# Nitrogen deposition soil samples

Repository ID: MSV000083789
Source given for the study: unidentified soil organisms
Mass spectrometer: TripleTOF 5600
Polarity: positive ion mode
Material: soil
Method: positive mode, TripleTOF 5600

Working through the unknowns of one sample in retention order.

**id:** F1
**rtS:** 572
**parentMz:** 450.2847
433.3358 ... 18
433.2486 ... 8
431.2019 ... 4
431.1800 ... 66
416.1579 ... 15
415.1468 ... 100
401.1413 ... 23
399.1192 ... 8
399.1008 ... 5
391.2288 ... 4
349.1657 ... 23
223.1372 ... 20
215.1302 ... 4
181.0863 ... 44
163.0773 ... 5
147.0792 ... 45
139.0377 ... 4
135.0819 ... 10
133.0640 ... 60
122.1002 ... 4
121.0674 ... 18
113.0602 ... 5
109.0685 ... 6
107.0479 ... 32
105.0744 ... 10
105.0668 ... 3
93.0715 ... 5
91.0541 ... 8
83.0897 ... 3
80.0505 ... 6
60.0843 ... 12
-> Ion formula C25H40NO6+; adduct and structure open. A better scan would help confirm this. Much of the strong signal is not assigned to this ion.

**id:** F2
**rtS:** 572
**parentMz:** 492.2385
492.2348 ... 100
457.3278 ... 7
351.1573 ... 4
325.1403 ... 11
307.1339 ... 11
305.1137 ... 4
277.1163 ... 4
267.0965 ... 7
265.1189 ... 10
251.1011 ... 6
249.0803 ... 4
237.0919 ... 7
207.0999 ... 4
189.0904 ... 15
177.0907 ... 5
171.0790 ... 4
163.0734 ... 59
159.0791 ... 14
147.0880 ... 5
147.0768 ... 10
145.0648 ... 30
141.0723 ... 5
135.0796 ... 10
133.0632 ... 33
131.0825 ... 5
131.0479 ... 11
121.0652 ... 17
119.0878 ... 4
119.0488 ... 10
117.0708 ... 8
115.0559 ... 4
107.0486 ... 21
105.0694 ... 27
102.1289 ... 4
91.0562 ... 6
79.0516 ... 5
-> Ion formula C29H34NO6+; adduct and structure open.
Fragment ions: 105.0694 C8H9+ | 107.0486 C7H7O+ | 117.0708 C9H9+ | 119.0488 C8H7O+ | 121.0652 C8H9O+ | 131.0479 C9H7O+ | 135.0796 C9H11O+ | 145.0648 C10H9O+ | 159.0791 C11H11O+ | 171.0790 C12H11O+ | 177.0907 C11H13O2+ | 189.0904 C12H13O2+ | 207.0999 C12H15O3+ | 237.0919 C16H13O2+ | 307.1339 C20H19O3+ | 351.1573 C22H23O4+ | 492.2348 precursor

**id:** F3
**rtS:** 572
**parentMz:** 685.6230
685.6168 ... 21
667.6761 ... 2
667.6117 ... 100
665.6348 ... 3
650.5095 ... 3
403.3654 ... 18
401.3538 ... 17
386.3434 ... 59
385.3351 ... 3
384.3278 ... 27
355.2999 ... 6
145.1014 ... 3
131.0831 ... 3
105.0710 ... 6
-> Likely formula C44H80N2O3 ([M+H]+, ion C44H81N2O3+).
Fragment ions: 105.0710 C8H9+ | 355.2999 C25H39O+ | 384.3278 C26H42NO+ | 386.3434 C26H44NO+ | 401.3538 C26H45N2O+ | 403.3654 C26H47N2O+ | 667.6117 C44H79N2O2+ (H2O lost) | 685.6168 precursor
Chance of each structure for C44H80N2O3 [M+H]+: CCCCCCCCCCCCCCCCCC(=O)NCc1cccc(CNC(=O)CCCCCCCCCCC(O)CCCCCC)c1: 0.23 | CCCCCCCCCCCCCCCCCC(=O)NCc1cccc(CNC(=O)CCCCCCCCCCCCCCCCCO)c1 (in silico): 0.03 | not listed: 0.74

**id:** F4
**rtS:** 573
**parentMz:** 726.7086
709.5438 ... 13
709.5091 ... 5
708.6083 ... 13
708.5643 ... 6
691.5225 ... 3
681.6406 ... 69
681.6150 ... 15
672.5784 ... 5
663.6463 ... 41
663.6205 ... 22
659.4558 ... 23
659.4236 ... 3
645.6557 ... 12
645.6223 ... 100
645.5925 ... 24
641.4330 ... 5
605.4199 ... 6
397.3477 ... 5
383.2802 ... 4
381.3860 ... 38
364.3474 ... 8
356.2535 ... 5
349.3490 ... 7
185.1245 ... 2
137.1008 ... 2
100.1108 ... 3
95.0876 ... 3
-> Tentative composition C44H92N3O4+. Another ion of the same compound would help confirm this.

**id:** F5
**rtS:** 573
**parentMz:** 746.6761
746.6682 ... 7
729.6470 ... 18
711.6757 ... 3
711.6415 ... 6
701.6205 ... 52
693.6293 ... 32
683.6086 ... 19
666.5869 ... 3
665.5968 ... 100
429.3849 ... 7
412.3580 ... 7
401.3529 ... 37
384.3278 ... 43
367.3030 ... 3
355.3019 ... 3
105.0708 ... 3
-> Tentative composition C46H88N3O4+. Another ion of the same compound would help confirm this.
Fragment ions: 384.3278 C26H42NO+ | 401.3529 C26H45N2O+ | 429.3849 C28H49N2O+ | 665.5968 C44H77N2O2+ (C2H11NO2 lost) | 683.6086 C44H79N2O3+ (C2H9NO lost) | 693.6293 C46H81N2O2+ (2 H2O + NH3 lost) | 701.6205 C44H81N2O4+ (C2H7N lost) | 711.6415 C46H83N2O3+ (H2O + NH3 lost) | 729.6470 C46H85N2O4+ (NH3 lost) | 746.6682 precursor

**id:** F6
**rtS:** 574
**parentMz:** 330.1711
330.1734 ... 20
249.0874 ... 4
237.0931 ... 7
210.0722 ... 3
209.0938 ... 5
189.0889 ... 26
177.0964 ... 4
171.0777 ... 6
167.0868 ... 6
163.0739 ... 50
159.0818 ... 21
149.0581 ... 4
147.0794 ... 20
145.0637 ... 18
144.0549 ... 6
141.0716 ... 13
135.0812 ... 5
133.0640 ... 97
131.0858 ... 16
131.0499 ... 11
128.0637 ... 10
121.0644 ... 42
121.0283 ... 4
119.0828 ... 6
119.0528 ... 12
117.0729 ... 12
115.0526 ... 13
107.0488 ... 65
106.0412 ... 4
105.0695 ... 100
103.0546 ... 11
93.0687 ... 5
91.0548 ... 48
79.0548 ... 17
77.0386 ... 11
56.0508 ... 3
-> [M+NH4]+ of C19H20O4; a weak lead is c1cc(OCC2CO2)ccc1Cc1ccc(OCC2CO2)cc1 or something close to it. Class: Benzene and substituted derivatives.
Fragment ions: 77.0386 C6H5+ | 79.0548 C6H7+ | 91.0548 C7H7+ | 93.0687 C7H9+ | 103.0546 C8H7+ | 105.0695 C8H9+ | 107.0488 C7H7O+ | 121.0644 C8H9O+ | 131.0499 C9H7O+ | 131.0858 C10H11+ | 133.0640 C9H9O+ | 135.0812 C9H11O+ | 145.0637 C10H9O+ | 147.0794 C10H11O+ | 159.0818 C11H11O+ | 163.0739 C10H11O2+ | 167.0868 C13H11+ | 237.0931 C16H13O2+ (C3H11NO2 lost) | 330.1734 precursor
Chance of each structure for C19H20O4 [M+NH4]+: c1cc(OCC2CO2)ccc1Cc1ccc(OCC2CO2)cc1: 0.30 | c1ccc(OCC2CO2)c(Cc2ccccc2OCC2CO2)c1: 0.12 | c1ccc(OCC2CO2)c(Cc2ccc(OCC3CO3)cc2)c1: 0.07 | not listed: 0.51

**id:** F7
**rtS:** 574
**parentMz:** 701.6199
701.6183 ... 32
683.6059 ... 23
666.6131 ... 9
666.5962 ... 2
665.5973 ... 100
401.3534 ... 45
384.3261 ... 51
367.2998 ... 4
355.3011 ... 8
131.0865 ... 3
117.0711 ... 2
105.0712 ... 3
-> [M+H]+ of C44H80N2O4; a weak lead is CCCCCCC(O)CCCCCCCCCCC(=O)NCc1cccc(CNC(=O)CCCCCCCCCCC(O)CCCCCC)c1 or something close to it. Class: Fatty Acyls.
Fragment ions: 355.3011 C25H39O+ | 367.2998 C26H39O+ | 384.3261 C26H42NO+ | 401.3534 C26H45N2O+ | 665.5973 C44H77N2O2+ (2 H2O lost) | 683.6059 C44H79N2O3+ (H2O lost) | 701.6183 precursor
Chance of each structure for C44H80N2O4 [M+H]+: CCCCCCC(O)CCCCCCCCCCC(=O)NCc1cccc(CNC(=O)CCCCCCCCCCC(O)CCCCCC)c1: 0.55 | CCCCCCC(O)CCCCCCCCCCC(=O)NCc1ccc(CNC(=O)CCCCCCCCCCC(O)CCCCCC)cc1: 0.05 | not listed: 0.40

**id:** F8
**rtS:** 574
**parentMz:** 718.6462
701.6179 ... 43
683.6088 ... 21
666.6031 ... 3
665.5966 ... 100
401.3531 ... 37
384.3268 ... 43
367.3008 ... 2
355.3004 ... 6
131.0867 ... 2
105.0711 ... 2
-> Likely formula C44H80N2O4 ([M+NH4]+, ion C44H84N3O4+).
Fragment ions: 355.3004 C25H39O+ | 384.3268 C26H42NO+ | 401.3531 C26H45N2O+ | 665.5966 C44H77N2O2+ (2 H2O + NH3 lost) | 683.6088 C44H79N2O3+ (H2O + NH3 lost) | 701.6179 C44H81N2O4+ (NH3 lost)
Chance of each structure for C44H80N2O4 [M+NH4]+: CCCCCCC(O)CCCCCCCCCCC(=O)NCc1cccc(CNC(=O)CCCCCCCCCCC(O)CCCCCC)c1: 0.30 | CCCCCCC(O)CCCCCCCCCCC(=O)NCc1ccc(CNC(=O)CCCCCCCCCCC(O)CCCCCC)cc1: 0.08 | not listed: 0.62

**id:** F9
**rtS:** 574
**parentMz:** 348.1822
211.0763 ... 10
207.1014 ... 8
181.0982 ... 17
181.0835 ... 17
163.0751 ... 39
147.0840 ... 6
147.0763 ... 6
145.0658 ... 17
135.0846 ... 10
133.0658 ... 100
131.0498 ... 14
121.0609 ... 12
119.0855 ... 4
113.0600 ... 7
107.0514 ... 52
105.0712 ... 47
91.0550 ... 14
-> Likely formula C19H22O5 ([M+NH4]+, ion C19H26NO5+).
Fragment ions: 91.0550 C7H7+ | 105.0712 C8H9+ | 113.0600 C6H9O2+ | 131.0498 C9H7O+ | 133.0658 C9H9O+ | 145.0658 C10H9O+ | 163.0751 C10H11O2+ | 207.1014 C12H15O3+
Chance of each structure for C19H22O5 [M+NH4]+: OCC(O)COc1ccc(Cc2ccc(OCC3CO3)cc2)cc1: 0.14 | OCC(O)COc1ccccc1Cc1ccccc1OCC1CO1: 0.06 | OCC(O)COc1ccccc1Cc1ccc(OCC2CO2)cc1: 0.05 | not listed: 0.75

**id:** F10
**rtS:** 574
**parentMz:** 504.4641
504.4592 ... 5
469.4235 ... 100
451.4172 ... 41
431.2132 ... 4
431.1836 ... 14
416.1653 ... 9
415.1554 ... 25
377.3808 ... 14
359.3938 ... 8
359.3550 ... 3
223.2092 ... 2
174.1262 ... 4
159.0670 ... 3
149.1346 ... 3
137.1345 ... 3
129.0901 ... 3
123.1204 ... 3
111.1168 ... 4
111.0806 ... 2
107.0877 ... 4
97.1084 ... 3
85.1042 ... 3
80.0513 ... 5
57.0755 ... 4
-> Likely the lipid MG 26:0;O (C29H58O5, [M+NH4]+).
Fragment ions: 377.3808 C26H49O+ | 451.4172 C29H55O3+ (2 H2O + NH3 lost) | 469.4235 C29H57O4+ (H2O + NH3 lost) | 504.4592 precursor

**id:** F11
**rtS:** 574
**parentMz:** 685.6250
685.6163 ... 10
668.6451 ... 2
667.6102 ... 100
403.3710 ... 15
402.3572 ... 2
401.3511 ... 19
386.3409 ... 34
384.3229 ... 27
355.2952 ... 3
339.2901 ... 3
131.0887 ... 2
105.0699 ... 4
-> Likely formula C44H80N2O3 ([M+H]+, ion C44H81N2O3+). Class: Fatty Acyls.
Fragment ions: 384.3229 C26H42NO+ | 386.3409 C26H44NO+ | 401.3511 C26H45N2O+ | 403.3710 C26H47N2O+ | 667.6102 C44H79N2O2+ (H2O lost) | 685.6163 precursor
Chance of each structure for C44H80N2O3 [M+H]+: CCCCCCCCCCCCCCCCCC(=O)NCc1cccc(CNC(=O)CCCCCCCCCCC(O)CCCCCC)c1: 0.23 | CCCCCCCCCCCCCCCCCC(=O)NCc1cccc(CNC(=O)CCCCCCCCCCCCCCCCCO)c1 (in silico): 0.03 | not listed: 0.74

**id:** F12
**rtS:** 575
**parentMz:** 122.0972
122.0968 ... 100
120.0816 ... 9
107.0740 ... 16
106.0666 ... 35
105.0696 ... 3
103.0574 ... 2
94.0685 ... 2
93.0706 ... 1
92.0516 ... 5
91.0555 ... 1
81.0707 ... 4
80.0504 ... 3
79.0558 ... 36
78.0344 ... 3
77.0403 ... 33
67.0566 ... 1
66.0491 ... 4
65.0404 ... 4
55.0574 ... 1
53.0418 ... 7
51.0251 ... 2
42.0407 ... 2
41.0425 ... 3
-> Ion formula C8H12N+; adduct and structure open. A better scan would help confirm this.

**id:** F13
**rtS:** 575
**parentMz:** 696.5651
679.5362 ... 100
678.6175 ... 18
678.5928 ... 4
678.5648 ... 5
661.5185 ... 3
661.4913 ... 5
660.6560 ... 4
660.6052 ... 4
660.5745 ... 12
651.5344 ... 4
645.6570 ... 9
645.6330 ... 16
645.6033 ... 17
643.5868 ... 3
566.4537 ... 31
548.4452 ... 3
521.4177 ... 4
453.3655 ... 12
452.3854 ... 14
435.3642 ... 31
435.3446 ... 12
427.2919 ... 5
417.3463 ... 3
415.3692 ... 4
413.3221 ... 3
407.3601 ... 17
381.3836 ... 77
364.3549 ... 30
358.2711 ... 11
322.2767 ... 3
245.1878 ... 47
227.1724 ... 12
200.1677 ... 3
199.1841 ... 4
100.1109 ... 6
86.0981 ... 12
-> Likely formula C38H70N4O6 ([M+NH4]+, ion C38H74N5O6+). A better scan would help confirm this.
Fragment ions: 100.1109 C6H14N+ | 364.3549 C24H46NO+ | 381.3836 C24H49N2O+ | 415.3692 C27H47N2O+ | 427.2919 C21H39N4O5+ | 435.3642 C24H51O6+ | 452.3854 C26H50N3O3+ | 679.5362 C38H71N4O6+ (NH3 lost)
Chance of each structure for C38H70N4O6 [M+NH4]+: CCCCCCCCCCCC1CC(=O)NC(CC(C)C)C(=O)NC(CC(C)C)C(=O)NC(CC(C)C)C(=O)NC(CC(C)C)C(=O)O1 (in silico): 0.07 | CC(C)CCCCCCCCC1CC(=O)NC(CC(C)C)C(=O)NC(CC(C)C)C(=O)NC(CC(C)C)C(=O)NC(CC(C)C)C(=O)O1 (in silico): 0.03 | not listed: 0.90

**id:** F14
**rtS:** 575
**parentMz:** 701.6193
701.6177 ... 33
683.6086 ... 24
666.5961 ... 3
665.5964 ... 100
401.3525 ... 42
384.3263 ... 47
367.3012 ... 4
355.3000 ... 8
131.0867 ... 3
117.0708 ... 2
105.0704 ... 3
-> [M+H]+ of C44H80N2O4; a weak lead is CCCCCCC(O)CCCCCCCCCCC(=O)NCc1cccc(CNC(=O)CCCCCCCCCCC(O)CCCCCC)c1 or something close to it.
Fragment ions: 355.3000 C25H39O+ | 384.3263 C26H42NO+ | 401.3525 C26H45N2O+ | 665.5964 C44H77N2O2+ (2 H2O lost) | 683.6086 C44H79N2O3+ (H2O lost) | 701.6177 precursor
Chance of each structure for C44H80N2O4 [M+H]+: CCCCCCC(O)CCCCCCCCCCC(=O)NCc1cccc(CNC(=O)CCCCCCCCCCC(O)CCCCCC)c1: 0.55 | CCCCCCC(O)CCCCCCCCCCC(=O)NCc1ccc(CNC(=O)CCCCCCCCCCC(O)CCCCCC)cc1: 0.05 | not listed: 0.40

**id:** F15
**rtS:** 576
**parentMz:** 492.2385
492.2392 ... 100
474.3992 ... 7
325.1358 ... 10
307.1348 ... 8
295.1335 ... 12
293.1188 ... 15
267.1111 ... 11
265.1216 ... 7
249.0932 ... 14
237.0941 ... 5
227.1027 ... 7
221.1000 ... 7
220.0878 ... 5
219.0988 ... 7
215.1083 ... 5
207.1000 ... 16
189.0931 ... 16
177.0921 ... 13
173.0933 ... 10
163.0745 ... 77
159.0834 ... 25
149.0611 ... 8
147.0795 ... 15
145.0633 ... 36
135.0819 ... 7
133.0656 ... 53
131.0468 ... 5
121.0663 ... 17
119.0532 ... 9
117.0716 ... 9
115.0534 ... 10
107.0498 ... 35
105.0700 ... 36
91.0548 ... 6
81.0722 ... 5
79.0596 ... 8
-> Likely formula C29H30O6 ([M+NH4]+, ion C29H34NO6+).
Fragment ions: 91.0548 C7H7+ | 105.0700 C8H9+ | 107.0498 C7H7O+ | 115.0534 C9H7+ | 133.0656 C9H9O+ | 135.0819 C9H11O+ | 145.0633 C10H9O+ | 147.0795 C10H11O+ | 149.0611 C9H9O2+ | 163.0745 C10H11O2+ | 177.0921 C11H13O2+ | 207.1000 C12H15O3+ | 215.1083 C14H15O2+ | 221.1000 C9H17O6+ | 249.0932 C17H13O2+ | 265.1216 C18H17O2+ | 293.1188 C19H17O3+ | 295.1335 C19H19O3+ | 307.1348 C20H19O3+ | 492.2392 precursor
Chance of each structure for C29H30O6 [M+NH4]+: c1ccc(OCC2CO2)c(Cc2cccc(Cc3ccccc3OCC3CO3)c2OCC2CO2)c1: 0.09 | CC(c1ccc(OCC2CO2)cc1)(c1ccc(OCC2CO2)cc1)c1ccc(OCC2CO2)cc1: 0.06 | c1cc(OCC2CO2)ccc1Cc1ccc(Cc2ccc(OCC3CO3)cc2)c(OCC2CO2)c1: 0.04 | not listed: 0.81

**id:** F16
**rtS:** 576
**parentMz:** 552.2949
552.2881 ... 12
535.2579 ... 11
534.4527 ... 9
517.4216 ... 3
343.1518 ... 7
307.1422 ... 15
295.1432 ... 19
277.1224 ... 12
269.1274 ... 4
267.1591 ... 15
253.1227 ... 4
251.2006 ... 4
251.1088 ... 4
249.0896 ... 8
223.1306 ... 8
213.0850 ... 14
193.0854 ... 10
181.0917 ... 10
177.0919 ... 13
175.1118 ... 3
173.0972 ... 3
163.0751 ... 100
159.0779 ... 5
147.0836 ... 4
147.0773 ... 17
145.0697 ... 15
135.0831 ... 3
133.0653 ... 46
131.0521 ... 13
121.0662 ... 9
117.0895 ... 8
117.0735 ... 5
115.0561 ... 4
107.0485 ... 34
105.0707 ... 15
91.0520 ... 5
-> Tentative composition C32H42NO7+.
Fragment ions: 105.0707 C8H9+ | 107.0485 C7H7O+ | 117.0895 C6H13O2+ | 121.0662 C8H9O+ | 133.0653 C9H9O+ | 163.0751 C10H11O2+ | 177.0919 C11H13O2+ | 193.0854 C11H13O3+ | 249.0896 C17H13O2+ | 267.1591 C15H23O4+ | 277.1224 C19H17O2+ | 343.1518 C20H23O5+
